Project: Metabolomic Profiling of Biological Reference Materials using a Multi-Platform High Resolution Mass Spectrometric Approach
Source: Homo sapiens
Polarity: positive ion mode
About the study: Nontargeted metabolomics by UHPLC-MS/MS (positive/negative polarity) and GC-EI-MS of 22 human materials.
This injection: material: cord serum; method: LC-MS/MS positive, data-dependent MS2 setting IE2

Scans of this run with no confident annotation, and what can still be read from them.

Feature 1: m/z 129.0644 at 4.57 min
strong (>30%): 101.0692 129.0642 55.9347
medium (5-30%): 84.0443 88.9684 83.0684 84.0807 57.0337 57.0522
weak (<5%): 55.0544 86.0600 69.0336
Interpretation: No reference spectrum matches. Formula: undetermined. Mass differences fit CO to 101.0692. Low-mass fragments fit 84.0443 C4H6NO+, 57.0337 C3H5O+.

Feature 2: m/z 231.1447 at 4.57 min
strong (>30%): 231.1440 [C9H19N4O3+ (precursor)] 127.0864 [C6H11N2O+]
medium (5-30%): 126.1024 [C6H12N3+] 84.0807 [C5H10N+] 214.1177 [C9H16N3O3+ (loss of NH3)] 171.0494 205.0552 145.0343
weak (<5%): 189.1231 [C8H17N2O3+ (loss of CH2N2)] 95.9395 213.0609 119.0188 92.0797 188.8499 146.1704 144.1131 [C6H14N3O+ (loss of C3H5NO2)] 74.0966 [C4H12N+] 200.8381 155.8369 127.0392 [C6H7O3+]
Interpretation: Tentative composition C9H19N4O3+. Confidence 0.63.
Candidates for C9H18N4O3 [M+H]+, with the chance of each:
  2-acetamido-6-(diaminomethylideneamino)hexanoic acid, CC(=O)NC(CCCCN=C(N)N)C(=O)O, p=0.16
  not listed, p=0.84

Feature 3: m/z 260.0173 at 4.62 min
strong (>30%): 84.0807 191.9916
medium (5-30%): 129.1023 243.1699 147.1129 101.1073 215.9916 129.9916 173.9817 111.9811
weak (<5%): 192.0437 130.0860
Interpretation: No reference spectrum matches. Formula: undetermined.
